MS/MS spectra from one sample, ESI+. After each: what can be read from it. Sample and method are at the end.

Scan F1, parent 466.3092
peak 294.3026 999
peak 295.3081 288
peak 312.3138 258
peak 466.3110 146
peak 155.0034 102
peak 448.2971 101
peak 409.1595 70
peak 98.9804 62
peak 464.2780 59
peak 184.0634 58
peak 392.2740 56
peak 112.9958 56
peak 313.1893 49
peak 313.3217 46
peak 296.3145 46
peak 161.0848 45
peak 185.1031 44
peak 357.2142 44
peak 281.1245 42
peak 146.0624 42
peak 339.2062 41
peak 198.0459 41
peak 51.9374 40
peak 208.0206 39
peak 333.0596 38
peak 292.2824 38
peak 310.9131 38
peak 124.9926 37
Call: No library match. Ranked ion formulas (unconfirmed): C25H44N3O3S+, score 0.11. Mass differences fit H2O to 448.2971. Retention 7.2 min.

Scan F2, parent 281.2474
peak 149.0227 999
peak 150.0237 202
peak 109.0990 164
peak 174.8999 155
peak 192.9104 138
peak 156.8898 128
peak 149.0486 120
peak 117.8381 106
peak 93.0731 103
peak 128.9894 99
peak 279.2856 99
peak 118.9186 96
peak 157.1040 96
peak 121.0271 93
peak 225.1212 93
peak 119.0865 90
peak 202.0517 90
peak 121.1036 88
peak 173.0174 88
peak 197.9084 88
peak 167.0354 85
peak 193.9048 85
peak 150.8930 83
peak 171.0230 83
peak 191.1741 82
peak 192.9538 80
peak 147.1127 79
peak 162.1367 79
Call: Best ion formula, uncertain: C18H33O2+. This scan alone may not settle the call. Much of the strong signal is not assigned to this ion. Retention 7.3 min.

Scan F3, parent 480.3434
peak 308.3308 999 C21H42N+ (loss of C3H9O6P)
peak 309.3346 338
peak 341.3036 233 C21H41O3+ (loss of C3H10NO3P)
peak 477.3171 188
peak 480.3414 180 C24H51NO6P+ (precursor)
peak 326.3430 167
peak 155.0104 143 C3H8O5P+
peak 462.3398 101
peak 327.3434 88
peak 339.2876 84 C21H39O3+ (loss of C3H12NO3P)
peak 98.9825 74
peak 342.3094 71
peak 478.3169 66
peak 142.0284 53
peak 149.0164 44
peak 406.3056 43 C21H45NO4P+ (loss of C3H6O2)
peak 337.2778 42
peak 226.0109 41
peak 310.3060 41
peak 339.2188 39
peak 138.1053 37
peak 148.1562 36
peak 247.2384 35
peak 222.0479 34
peak 168.0802 34
peak 390.1124 34
peak 166.9970 33
peak 140.0675 33
Call: Tentatively the lipid LPE O-19:1 (C24H50NO6P, [M+H]+). This scan alone may not settle the call. Estimated probability 0.70. Retention 7.3 min.

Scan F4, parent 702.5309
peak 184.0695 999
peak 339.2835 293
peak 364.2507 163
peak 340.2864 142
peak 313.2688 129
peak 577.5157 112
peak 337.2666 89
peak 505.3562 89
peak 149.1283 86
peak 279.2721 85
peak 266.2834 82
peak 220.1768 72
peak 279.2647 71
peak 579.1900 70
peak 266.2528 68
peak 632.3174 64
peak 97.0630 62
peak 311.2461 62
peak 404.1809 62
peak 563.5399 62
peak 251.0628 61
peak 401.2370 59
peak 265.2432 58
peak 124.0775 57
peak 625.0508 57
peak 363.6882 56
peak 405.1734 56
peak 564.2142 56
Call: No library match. No formula scored well. Retention 7.4 min.

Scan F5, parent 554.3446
peak 369.3354 999 C23H45O3+ (loss of C3H8NO6P)
peak 370.3394 219
peak 155.0091 183 C3H8O5P+
peak 382.3289 158 C23H44NO3+ (loss of C3H9O6P)
peak 173.0197 114 C3H10O6P+
peak 449.3019 81 C23H46O6P+ (loss of C3H7NO3)
peak 98.9831 72 H4O4P+
peak 295.2986 57 C20H39O+
peak 106.0492 49 C3H8NO3+
peak 313.3071 33
peak 371.3409 28
peak 383.3335 27
peak 242.0392 26
peak 450.3047 25
peak 109.0991 20
Call: Probably LPS 20:0, C26H52NO9P, as [M+H]+. Estimated probability 0.76. Retention 7.5 min.

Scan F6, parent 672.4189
peak 489.3530 999
peak 184.0732 916
peak 672.4246 339 C33H64NNaO9P+ (precursor)
peak 614.3519 310
peak 613.3417 281 C30H55NaO9P+ (loss of C3H9N)
peak 237.1053 148
peak 146.9793 135 C3HNO6+•
peak 102.0896 122
peak 381.8916 122
peak 382.0198 122
peak 491.3499 116
peak 168.1033 113
peak 149.0333 111 C3H11NaO3P+
peak 478.3244 111
peak 490.3461 110 C27H49NNaO5+ (loss of C6H15O4P)
peak 441.2331 108 C21H39NaO6P+
peak 589.1671 108
peak 173.0619 107
peak 533.2875 107 C26H46O9P+ (loss of C7H18NNa)
peak 197.1318 105 C15H17+
peak 124.0836 99
peak 137.0957 99 C9H13O+
peak 185.0754 99
peak 389.1313 99 C15H27NaO8P+
peak 155.1103 97
peak 341.3138 97
peak 184.1085 95
peak 562.3397 95
Call: Best ion formula, uncertain: C33H64NNaO9P+. Likely class: Glycerophospholipids. Estimated probability 0.76. Retention 7.5 min.

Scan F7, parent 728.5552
peak 337.2723 999 C21H37O3+
peak 184.0724 687
peak 339.2902 597 C24H37N+•
peak 338.2852 390
peak 587.5370 351 C39H71O3+ (loss of C2H8NO4P)
peak 392.2891 299 C20H43NO4P+
peak 340.2898 228
peak 294.3151 155 C20H40N+
peak 598.0492 150
peak 591.5237 142
peak 309.3144 136 C21H41O+
peak 444.0560 133
peak 123.1201 131
peak 390.2773 126
peak 431.8636 126
peak 539.8165 118
peak 149.1297 116
peak 458.2206 116
peak 185.0725 115
peak 266.0781 115 C9H17NO6P+
peak 221.1868 113
peak 426.1613 112
peak 177.1733 108
peak 205.1946 108 C15H25+
peak 325.1361 108
peak 337.3139 108
peak 286.8943 105
peak 293.2828 105 C20H37O+
Call: Best ion formula, uncertain: C41H79NO7P+. Likely class: Glycerophospholipids. Estimated probability 0.85. Retention 7.5 min.

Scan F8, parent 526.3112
peak 341.3034 999 C21H41O3+ (loss of C3H8NO6P)
peak 184.0718 525
peak 342.3049 224
peak 173.0199 199 C3H10O6P+
peak 285.2905 177
peak 98.9835 173 H4O4P+
peak 383.3142 168 C23H43O4+ (loss of CH6NO5P)
peak 339.2222 137
peak 479.3318 132
peak 104.1049 126
peak 354.2984 125 C21H40NO3+ (loss of C3H9O6P)
peak 155.0087 124 C3H8O5P+
peak 524.3698 115
peak 504.3459 113
peak 371.1268 111
peak 213.0011 106
peak 343.3212 106 C21H43O3+ (loss of C3H6NO6P)
peak 131.0450 101
peak 228.2216 101
peak 123.1070 95
peak 322.2072 95
peak 340.2177 95
peak 205.1263 94
peak 378.1599 94
peak 390.7210 93
peak 194.0029 90
peak 111.1244 89
peak 131.0951 89
Call: Tentatively the lipid LPS 18:0 (C24H48NO9P, [M+H]+). Estimated probability 0.56. Retention 7.6 min.

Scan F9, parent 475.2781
peak 475.2774 999 C22H45NaO7P+ (precursor)
peak 341.3031 699 C21H41O3+ (loss of CH4NaO4P)
peak 342.3058 300
peak 209.0161 243
peak 134.9802 190 CH5NaO4P+
peak 381.2962 145 C21H42NaO4+ (loss of CH3O3P)
peak 163.0137 124
peak 457.2892 93
peak 184.0782 87
peak 176.9907 73 C3H7NaO5P+
peak 97.1008 68 C7H13+
peak 121.1059 67
peak 190.9996 65
peak 128.0518 65
peak 201.7891 65
peak 285.8818 65
peak 443.2417 61
peak 342.2188 59
peak 279.2592 58
peak 249.1769 55
peak 405.1662 55
peak 205.1946 54 C15H25+
peak 251.1261 54 C14H19O4+
peak 341.3608 54
peak 229.0513 53
peak 364.1673 53
peak 146.0539 52
peak 146.9971 52
Call: Probably LPA 19:0, C22H45O7P, as [M+Na]+. Estimated probability 0.76. Retention 7.7 min.

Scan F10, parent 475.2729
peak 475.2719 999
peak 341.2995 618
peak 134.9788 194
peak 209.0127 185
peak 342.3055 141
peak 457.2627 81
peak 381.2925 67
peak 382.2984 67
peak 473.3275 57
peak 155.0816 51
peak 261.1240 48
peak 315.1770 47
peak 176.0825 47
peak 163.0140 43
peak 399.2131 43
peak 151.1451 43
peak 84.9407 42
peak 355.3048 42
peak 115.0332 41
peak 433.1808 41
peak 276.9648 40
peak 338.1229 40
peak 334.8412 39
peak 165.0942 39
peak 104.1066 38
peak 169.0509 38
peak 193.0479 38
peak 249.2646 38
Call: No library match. No formula scored well. Mass differences fit H2O to 457.2627. Small ions: 104.1066 C5H14NO+. Retention 7.7 min.

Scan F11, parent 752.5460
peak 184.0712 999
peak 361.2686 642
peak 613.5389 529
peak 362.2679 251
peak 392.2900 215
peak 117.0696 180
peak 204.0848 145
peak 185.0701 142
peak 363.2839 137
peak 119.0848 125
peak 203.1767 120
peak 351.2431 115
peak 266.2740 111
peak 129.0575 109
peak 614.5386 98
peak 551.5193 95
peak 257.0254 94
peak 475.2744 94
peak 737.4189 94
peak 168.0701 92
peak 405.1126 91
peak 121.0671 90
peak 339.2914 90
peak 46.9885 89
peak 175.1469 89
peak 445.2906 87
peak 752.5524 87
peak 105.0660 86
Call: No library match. No formula scored well. Small ions: 119.0848 C9H11+, 117.0696 C9H9+. Retention 7.8 min.

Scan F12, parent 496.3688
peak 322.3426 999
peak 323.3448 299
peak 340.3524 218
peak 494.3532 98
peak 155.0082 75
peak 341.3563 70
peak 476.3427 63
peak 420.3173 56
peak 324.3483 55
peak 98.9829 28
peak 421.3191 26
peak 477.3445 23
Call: Best ion formula, uncertain: C25H53NO6P+. The selected precursor is its M+2 isotope peak. Retention 7.9 min.

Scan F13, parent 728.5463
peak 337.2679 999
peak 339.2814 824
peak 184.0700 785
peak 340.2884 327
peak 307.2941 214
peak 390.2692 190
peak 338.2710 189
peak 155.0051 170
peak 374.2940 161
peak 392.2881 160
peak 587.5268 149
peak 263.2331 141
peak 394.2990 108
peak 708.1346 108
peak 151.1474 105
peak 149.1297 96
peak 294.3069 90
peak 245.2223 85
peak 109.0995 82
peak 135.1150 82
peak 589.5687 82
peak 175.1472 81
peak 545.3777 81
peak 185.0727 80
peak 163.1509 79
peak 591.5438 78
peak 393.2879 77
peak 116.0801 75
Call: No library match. No formula scored well. Mass differences fit C2H8NO4P to 587.5268. Small ions: 151.1474 C11H19+. Retention 8.1 min.

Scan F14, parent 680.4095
peak 184.0728 999
peak 495.4037 691 C30H55O5+ (loss of C3H8NO6P)
peak 496.4068 315
peak 109.0997 225 C8H13+
peak 155.1074 124
peak 242.1378 111 C12H20NO4+
peak 341.3059 107 C24H39N+•
peak 678.4646 77
peak 186.0796 72
peak 185.0790 65
peak 339.2177 62
peak 173.1158 56 C9H17O3+
peak 229.1381 52
peak 124.9990 50 C2H6O4P+
peak 351.2421 49
peak 354.2944 49
peak 538.5270 49
peak 421.2690 48 C21H42O6P+
peak 266.2891 45
peak 342.3105 43
peak 497.4073 43
peak 267.2704 42
peak 309.1038 41
peak 353.2626 39
peak 62.0236 39
peak 93.0674 38
peak 337.2052 38
peak 508.3525 38
Call: Tentatively the lipid PS 27:1;O (C33H62NO11P, [M+H]+). Estimated probability 0.64. Retention 8.1 min.

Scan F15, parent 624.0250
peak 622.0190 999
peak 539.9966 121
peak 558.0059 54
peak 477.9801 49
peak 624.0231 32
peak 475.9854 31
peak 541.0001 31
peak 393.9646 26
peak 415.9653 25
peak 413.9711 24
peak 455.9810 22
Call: Reads as inorganic or metal-containing ion. This scan alone may not settle the call. Estimated probability 0.73. Retention 8.2 min.

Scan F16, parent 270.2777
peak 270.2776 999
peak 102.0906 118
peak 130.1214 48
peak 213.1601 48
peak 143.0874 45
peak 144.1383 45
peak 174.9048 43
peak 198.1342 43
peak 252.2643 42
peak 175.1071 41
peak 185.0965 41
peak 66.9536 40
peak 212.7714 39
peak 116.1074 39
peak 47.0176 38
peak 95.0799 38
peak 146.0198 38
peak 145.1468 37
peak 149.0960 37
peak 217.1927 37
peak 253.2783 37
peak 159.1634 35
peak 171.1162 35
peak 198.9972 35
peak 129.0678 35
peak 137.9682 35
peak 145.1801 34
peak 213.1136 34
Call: Best ion formula, uncertain: C17H36NO+. Retention 8.4 min.

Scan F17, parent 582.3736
peak 397.3661 999 C25H49O3+ (loss of C3H8NO6P)
peak 398.3690 264
peak 525.1796 167
peak 173.0205 141 C3H10O6P+
peak 155.0089 140 C3H8O5P+
peak 410.3622 98 C25H48NO3+ (loss of C3H9O6P)
peak 411.3618 74
peak 98.9840 71 H4O4P+
peak 260.0494 70
peak 184.0744 54
peak 477.3308 45 C25H50O6P+ (loss of C3H7NO3)
peak 399.3726 42
peak 469.1175 41
peak 323.3278 37
peak 239.0450 32
peak 504.3374 31
peak 526.1854 28
peak 393.0853 28
peak 175.0204 28
peak 179.1034 28
peak 364.3521 27
peak 95.0815 26
peak 237.0096 25
peak 346.1823 23
peak 131.0015 22
peak 395.3554 21
peak 195.9302 20
peak 109.1030 20
Call: Best ion formula, uncertain: C28H57NO9P+. This scan alone may not settle the call. Estimated probability 0.69. Retention 8.4 min.

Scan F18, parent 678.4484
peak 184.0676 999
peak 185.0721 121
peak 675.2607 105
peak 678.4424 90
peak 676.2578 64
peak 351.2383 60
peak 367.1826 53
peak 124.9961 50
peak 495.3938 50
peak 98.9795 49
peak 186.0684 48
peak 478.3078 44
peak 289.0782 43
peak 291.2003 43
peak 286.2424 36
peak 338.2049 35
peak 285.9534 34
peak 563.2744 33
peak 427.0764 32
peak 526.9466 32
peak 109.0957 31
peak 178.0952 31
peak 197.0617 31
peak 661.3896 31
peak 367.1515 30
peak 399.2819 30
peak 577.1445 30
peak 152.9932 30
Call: Best ion formula, uncertain: C38H65NO7P+. Much of the strong signal is not assigned to this ion. Retention 8.5 min.

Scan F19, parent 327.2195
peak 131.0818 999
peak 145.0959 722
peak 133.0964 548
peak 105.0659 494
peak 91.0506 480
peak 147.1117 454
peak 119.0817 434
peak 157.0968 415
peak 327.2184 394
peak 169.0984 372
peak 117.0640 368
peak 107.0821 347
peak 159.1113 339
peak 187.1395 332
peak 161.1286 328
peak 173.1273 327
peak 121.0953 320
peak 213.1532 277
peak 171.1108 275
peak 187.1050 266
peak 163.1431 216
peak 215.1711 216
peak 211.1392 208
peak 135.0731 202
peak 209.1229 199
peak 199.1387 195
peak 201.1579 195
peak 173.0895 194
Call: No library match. No formula scored well. Retention 8.5 min.

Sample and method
Sample origin: Homo sapiens
Acquired on: maXis
Run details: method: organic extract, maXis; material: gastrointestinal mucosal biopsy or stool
Dataset: Human dataset
MassIVE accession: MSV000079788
